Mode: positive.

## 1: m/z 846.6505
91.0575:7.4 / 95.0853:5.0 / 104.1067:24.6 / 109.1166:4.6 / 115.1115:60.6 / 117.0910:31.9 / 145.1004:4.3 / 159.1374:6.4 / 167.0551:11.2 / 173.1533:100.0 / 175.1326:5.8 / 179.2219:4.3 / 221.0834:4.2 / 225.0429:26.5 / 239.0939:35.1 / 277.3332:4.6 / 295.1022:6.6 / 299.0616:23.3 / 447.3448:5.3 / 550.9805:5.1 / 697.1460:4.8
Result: Best ion formula, uncertain: C43H92NO14+. A better scan would help confirm this. RT = 11.5 min.
Annotated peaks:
95.0853: C7H11+
115.1115: C7H15O+
117.0910: C6H13O2+
159.1374: C9H19O2+
167.0551: C5H11O6+
173.1533: C10H21O2+
175.1326: C9H19O3+
239.0939: C15H13NO2+•
295.1022: C11H19O9+
447.3448: C28H47O4+
